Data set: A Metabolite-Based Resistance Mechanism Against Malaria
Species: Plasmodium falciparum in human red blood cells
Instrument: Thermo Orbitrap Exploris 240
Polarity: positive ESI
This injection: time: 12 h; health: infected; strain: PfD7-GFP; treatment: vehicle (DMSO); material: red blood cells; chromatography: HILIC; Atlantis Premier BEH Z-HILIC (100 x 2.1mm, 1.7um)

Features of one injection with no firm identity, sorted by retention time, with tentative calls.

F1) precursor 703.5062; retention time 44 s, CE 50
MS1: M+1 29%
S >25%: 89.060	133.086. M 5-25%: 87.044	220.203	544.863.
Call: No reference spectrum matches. No formula scored well. By mass alone: 133.086 C6H13O3+, 89.060 C4H9O2+, 87.044 C4H7O2+. Often a marker: 133.086 (polyethylene glycol unit), 89.060 (polyethylene glycol unit); isomers are possible.

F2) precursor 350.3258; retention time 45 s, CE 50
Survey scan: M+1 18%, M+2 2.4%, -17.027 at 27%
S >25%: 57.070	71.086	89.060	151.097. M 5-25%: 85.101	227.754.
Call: [M+NH4]+ of C19H40O4; a weak lead is 2-[2-(2-tridecoxyethoxy)ethoxy]ethanol, CCCCCCCCCCCCCOCCOCCOCCO or something close to it. Class: Organooxygen compounds.
Assigned peaks: 57.070 = C4H9+; 71.086 = C5H11+; 85.101 = C6H13+; 151.097 = C6H15O4+
Ranked candidates for C19H40O4 [M+NH4]+: 2-[2-(2-tridecoxyethoxy)ethoxy]ethanol, CCCCCCCCCCCCCOCCOCCOCCO, p=0.56; 2-[2-[2-(11-methyldodecoxy)ethoxy]ethoxy]ethanol, CC(C)CCCCCCCCCCOCCOCCOCCO, p=0.07; something else, p=0.37

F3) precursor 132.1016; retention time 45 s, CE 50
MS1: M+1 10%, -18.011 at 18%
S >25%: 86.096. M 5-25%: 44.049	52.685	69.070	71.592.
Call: Likely Leucine, CC(C)CC(N)C(=O)O or a close isomer (C6H13NO2, [M+H]+). Class: Carboxylic acids and derivatives.
Assigned peaks: 44.049 = C2H6N+; 69.070 = C5H9+; 86.096 = C5H12N+
Ranked candidates for C6H13NO2 [M+H]+: Leucine, CC(C)CC(N)C(=O)O, p=0.82; something else, p=0.18

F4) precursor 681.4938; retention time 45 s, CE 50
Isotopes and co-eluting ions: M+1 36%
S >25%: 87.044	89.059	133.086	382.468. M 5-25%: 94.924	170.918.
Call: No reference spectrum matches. No formula scored well. By mass alone: 89.059 C4H9O2+, 87.044 C4H7O2+. Often a marker: 89.059 (polyethylene glycol unit); isomers are possible.

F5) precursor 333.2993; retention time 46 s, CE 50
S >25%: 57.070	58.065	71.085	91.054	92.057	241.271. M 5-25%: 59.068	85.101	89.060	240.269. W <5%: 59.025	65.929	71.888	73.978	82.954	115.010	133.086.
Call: [M+H]+ of C19H40O4; a weak lead is 2-[2-(2-tridecoxyethoxy)ethoxy]ethanol, CCCCCCCCCCCCCOCCOCCOCCO or something close to it. The spectrum may be mixed.
Assigned peaks: 57.070 = C4H9+; 71.085 = C5H11+; 85.101 = C6H13+; 91.054 = C7H7+
Ranked candidates for C19H40O4 [M+H]+: 2-[2-(2-tridecoxyethoxy)ethoxy]ethanol, CCCCCCCCCCCCCOCCOCCOCCO, p=0.52; 2-[2-[2-(11-methyldodecoxy)ethoxy]ethoxy]ethanol, CC(C)CCCCCCCCCCOCCOCCOCCO, p=0.03; something else, p=0.45

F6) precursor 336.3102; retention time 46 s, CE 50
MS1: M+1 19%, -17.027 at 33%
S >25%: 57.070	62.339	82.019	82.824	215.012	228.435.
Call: Ion formula C18H42NO4+; adduct and structure open. A better scan would help confirm this. Some main peaks are unassigned, so the spectrum may be mixed.

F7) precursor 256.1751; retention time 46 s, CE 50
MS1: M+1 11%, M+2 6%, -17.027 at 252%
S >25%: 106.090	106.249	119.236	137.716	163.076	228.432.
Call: Ion formula C10H26NO6+; adduct and structure open. This ion alone may not settle the call. Some main peaks are unassigned, so the spectrum may be mixed.

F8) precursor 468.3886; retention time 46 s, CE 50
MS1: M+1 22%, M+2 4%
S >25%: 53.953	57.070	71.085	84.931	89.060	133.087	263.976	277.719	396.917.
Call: [M+NH4]+ of C24H50O7; a weak lead is Hexaethylene glycol monododecyl ether, CCCCCCCCCCCCOCCOCCOCCOCCOCCOCCO or something close to it.
Assigned peaks: 57.070 = C4H9+; 71.085 = C5H11+
Ranked candidates for C24H50O7 [M+NH4]+: Hexaethylene glycol monododecyl ether, CCCCCCCCCCCCOCCOCCOCCOCCOCCOCCO, p=0.55; something else, p=0.45

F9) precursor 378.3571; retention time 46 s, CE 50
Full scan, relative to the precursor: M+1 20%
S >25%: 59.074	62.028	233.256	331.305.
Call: Ion formula C21H48NO4+; adduct and structure open. A better scan would help confirm this. Some main peaks are unassigned, so the spectrum may be mixed.

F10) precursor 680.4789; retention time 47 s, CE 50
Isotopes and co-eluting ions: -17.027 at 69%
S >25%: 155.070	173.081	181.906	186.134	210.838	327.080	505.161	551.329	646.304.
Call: Ion formula C42H67NO4P+; adduct and structure open. A better scan would help confirm this.

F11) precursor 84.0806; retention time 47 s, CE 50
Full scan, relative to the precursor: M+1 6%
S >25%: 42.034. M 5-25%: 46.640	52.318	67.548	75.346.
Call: C5H10N+; most likely C5H9N as [M+H]+. No structure assigned. A better scan would help confirm this.
Assigned peaks: 42.034 = C2H4N+
Ranked candidates for C5H9N [M+H]+: Pentanenitrile, CCCCC#N, p=0.13; Isovaleronitrile, CC(C)CC#N, p=0.03; something else, p=0.84

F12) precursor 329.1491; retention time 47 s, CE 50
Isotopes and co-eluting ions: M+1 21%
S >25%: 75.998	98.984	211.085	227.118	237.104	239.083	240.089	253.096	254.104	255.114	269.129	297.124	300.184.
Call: C18H21N2O4+; most likely C18H20N2O4 as [M+H]+. No structure assigned.

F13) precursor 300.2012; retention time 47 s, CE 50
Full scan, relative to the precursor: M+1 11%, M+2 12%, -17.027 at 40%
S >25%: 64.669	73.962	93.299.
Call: Tentative composition C12H30NO7+. A better scan would help confirm this. Some main peaks are unassigned, so the spectrum may be mixed.

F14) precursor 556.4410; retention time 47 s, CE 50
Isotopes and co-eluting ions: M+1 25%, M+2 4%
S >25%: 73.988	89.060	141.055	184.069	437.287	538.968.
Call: Tentative composition C28H62NO9+.
Assigned peaks: 89.060 = C4H9O2+; 141.055 = C7H9O3+

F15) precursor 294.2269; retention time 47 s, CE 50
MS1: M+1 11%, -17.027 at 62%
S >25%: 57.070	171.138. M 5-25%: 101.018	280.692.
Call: Tentative composition C14H32NO5+. Some main peaks are unassigned, so the spectrum may be mixed.

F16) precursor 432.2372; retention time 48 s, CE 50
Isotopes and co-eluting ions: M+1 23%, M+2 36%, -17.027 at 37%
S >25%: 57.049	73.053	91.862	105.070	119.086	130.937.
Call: Tentative composition C24H34NO6+. A better scan would help confirm this.
Assigned peaks: 105.070 = C8H9+; 119.086 = C9H11+

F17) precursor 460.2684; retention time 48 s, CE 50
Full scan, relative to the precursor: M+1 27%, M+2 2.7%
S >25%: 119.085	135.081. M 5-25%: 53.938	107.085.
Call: Tentative composition C26H38NO6+. A better scan would help confirm this.
Assigned peaks: 107.085 = C8H11+; 119.085 = C9H11+; 135.081 = C9H11O+

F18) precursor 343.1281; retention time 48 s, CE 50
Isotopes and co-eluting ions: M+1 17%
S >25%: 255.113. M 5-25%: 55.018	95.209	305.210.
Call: Ion formula C18H19N2O5+; adduct and structure open. A better scan would help confirm this.
Assigned peaks: 55.018 = C3H3O+; 255.113 = C15H15N2O2+

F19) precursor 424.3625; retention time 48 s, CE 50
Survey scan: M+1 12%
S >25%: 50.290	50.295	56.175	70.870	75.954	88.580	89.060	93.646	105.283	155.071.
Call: Ion formula C22H50NO6+; adduct and structure open. A better scan would help confirm this. Some main peaks are unassigned, so the spectrum may be mixed.

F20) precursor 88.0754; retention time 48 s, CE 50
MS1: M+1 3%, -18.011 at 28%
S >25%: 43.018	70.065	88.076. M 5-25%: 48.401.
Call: C4H10NO+; most likely C4H9NO as [M+H]+. No structure assigned.
Assigned peaks: 43.018 = C2H3O+; 70.065 = C4H8N+; 88.076 = C4H10NO+ (precursor)
Ranked candidates for C4H9NO [M+H]+: Dimethylacetamide, CC(=O)N(C)C, p=0.12; 3-aminobutan-2-one, CC(=O)C(C)N, p=0.07; pyrrolidin-3-ol, OC1CCNC1, p=0.04; 2-(1-Aziridinyl)ethanol, OCCN1CC1, p=0.03; something else, p=0.74

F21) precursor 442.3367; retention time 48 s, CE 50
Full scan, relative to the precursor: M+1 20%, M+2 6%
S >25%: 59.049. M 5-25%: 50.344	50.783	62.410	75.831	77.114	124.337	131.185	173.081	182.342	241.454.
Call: [M+NH4]+ of C21H44O8; best candidate, uncertain: PPG (7), CC(O)COC(C)COC(C)COC(C)COC(C)COC(C)COC(C)CO. A better scan would help confirm this.
Assigned peaks: 59.049 = C3H7O+; 173.081 = C8H13O4+
Ranked candidates for C21H44O8 [M+NH4]+: PPG (7), CC(O)COC(C)COC(C)COC(C)COC(C)COC(C)COC(C)CO, p=0.53; something else, p=0.47

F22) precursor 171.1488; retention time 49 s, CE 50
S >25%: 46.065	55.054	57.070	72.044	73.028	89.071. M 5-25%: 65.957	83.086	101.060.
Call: [M+H]+ of C9H18N2O; best candidate, uncertain: 3-Cyclohexyl-1,1-dimethylurea, CN(C)C(=O)NC1CCCCC1. The spectrum may be mixed.
Assigned peaks: 46.065 = C2H8N+; 55.054 = C4H7+; 57.070 = C4H9+; 72.044 = C3H6NO+; 83.086 = C6H11+; 89.071 = C3H9N2O+
Ranked candidates for C9H18N2O [M+H]+: 3-Cyclohexyl-1,1-dimethylurea, CN(C)C(=O)NC1CCCCC1, p=0.53; N,N,4,4,6-pentamethyl-5,6-dihydro-1,3-oxazin-2-amine, CC1CC(C)(C)N=C(N(C)C)O1, p=0.05; something else, p=0.42

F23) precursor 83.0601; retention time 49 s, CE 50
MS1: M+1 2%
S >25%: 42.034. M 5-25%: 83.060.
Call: Ion formula C4H7N2+; adduct and structure open. A better scan would help confirm this.
Assigned peaks: 42.034 = C2H4N+; 83.060 = C4H7N2+ (precursor)

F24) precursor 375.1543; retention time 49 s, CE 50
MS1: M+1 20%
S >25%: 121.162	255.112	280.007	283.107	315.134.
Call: Tentative composition C19H23N2O6+.
Assigned peaks: 255.112 = C15H15N2O2+; 283.107 = C16H15N2O3+; 315.134 = C17H19N2O4+
Ranked candidates for C19H22N2O6 [M+H]+: COC(=O)C1CCC(C(=O)OC)N(CCN2C(=O)c3ccccc3C2=O)C1, p=0.28; something else, p=0.72

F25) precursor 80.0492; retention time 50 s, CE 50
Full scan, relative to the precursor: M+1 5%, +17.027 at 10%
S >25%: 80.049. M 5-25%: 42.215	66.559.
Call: Ion formula C5H6N+; adduct and structure open. Possibly formed in the source.
